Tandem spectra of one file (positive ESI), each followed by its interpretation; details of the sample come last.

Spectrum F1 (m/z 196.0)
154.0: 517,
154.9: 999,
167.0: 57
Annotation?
Reads as inorganic or metal-containing ion. (p = 0.65). Retention time: 1057 s.

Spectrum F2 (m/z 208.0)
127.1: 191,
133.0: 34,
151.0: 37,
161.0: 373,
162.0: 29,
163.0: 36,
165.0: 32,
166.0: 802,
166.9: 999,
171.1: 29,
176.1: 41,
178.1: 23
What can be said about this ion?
Reads as inorganic or metal-containing ion. (p = 0.80). Retention time: 1050 s.

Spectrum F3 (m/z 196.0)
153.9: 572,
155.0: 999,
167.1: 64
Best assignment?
Reads as inorganic or metal-containing ion. (p = 0.65). Retention time: 1060 s.

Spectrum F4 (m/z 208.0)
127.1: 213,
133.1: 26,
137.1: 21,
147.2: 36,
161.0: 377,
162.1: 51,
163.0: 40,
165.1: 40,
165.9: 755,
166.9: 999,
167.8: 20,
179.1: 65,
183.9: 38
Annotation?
Reads as inorganic or metal-containing ion. This scan alone may not settle the call. (p = 0.78). Retention time: 1054 s.

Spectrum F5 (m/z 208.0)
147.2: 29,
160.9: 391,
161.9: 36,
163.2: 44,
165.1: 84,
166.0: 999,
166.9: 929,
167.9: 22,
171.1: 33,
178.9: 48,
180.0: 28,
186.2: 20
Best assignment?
Reads as inorganic or metal-containing ion. This scan alone may not settle the call. (p = 0.78). Retention time: 1061 s.

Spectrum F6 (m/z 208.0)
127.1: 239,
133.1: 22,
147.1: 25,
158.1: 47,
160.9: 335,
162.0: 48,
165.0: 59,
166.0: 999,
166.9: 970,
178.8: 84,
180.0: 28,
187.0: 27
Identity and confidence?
Reads as inorganic or metal-containing ion. (p = 0.80). Retention time: 1062 s.

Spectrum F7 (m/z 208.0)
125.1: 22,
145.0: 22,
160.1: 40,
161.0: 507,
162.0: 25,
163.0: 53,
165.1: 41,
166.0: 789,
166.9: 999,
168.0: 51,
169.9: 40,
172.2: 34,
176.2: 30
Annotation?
Reads as inorganic or metal-containing ion. This scan alone may not settle the call. (p = 0.78). Retention time: 1047 s.

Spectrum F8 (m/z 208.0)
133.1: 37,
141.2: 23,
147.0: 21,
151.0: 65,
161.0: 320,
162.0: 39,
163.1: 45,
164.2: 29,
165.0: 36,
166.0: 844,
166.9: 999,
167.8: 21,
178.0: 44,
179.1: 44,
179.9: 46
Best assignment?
Reads as inorganic or metal-containing ion. This scan alone may not settle the call. (p = 0.74). Retention time: 1064 s.

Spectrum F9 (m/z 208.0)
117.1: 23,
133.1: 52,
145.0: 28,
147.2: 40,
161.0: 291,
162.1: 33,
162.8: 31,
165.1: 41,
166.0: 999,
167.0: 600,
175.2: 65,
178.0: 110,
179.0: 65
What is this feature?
Reads as inorganic or metal-containing ion. This scan alone may not settle the call. (p = 0.78). Retention time: 1058 s.

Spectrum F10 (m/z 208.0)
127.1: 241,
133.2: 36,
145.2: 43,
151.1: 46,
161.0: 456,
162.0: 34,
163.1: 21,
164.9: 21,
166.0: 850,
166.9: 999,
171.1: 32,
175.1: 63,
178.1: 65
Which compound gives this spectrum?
Reads as inorganic or metal-containing ion. This scan alone may not settle the call. (p = 0.78). Retention time: 1055 s.

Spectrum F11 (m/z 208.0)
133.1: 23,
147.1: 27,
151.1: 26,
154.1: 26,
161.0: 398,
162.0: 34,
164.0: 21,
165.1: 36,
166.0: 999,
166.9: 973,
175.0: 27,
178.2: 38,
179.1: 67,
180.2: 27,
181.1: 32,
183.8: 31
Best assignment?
Reads as inorganic or metal-containing ion. (p = 0.80). Retention time: 1053 s.

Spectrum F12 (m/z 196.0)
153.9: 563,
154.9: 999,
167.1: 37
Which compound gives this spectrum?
Reads as inorganic or metal-containing ion. (p = 0.65). Retention time: 1062 s.

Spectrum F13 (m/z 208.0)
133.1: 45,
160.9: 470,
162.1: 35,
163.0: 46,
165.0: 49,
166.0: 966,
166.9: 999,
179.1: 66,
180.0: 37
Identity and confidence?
Reads as inorganic or metal-containing ion. This scan alone may not settle the call. (p = 0.78). Retention time: 1049 s.

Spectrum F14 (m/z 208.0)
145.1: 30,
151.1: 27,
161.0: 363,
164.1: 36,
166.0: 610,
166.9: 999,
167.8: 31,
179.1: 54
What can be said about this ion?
Reads as inorganic or metal-containing ion. This scan alone may not settle the call. (p = 0.77). Retention time: 1052 s.

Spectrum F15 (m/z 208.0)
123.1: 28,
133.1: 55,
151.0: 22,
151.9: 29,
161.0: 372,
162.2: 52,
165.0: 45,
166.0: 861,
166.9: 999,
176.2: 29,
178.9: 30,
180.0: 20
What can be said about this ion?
Reads as inorganic or metal-containing ion. This scan alone may not settle the call. (p = 0.75). Retention time: 1063 s.

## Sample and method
Species: Thalassiosira pseudonana
Acquired on: Thermo Scientific LTQ FT Ultra
Method: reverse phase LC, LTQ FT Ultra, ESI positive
Extract: 90:10 water:acetonitrile
Data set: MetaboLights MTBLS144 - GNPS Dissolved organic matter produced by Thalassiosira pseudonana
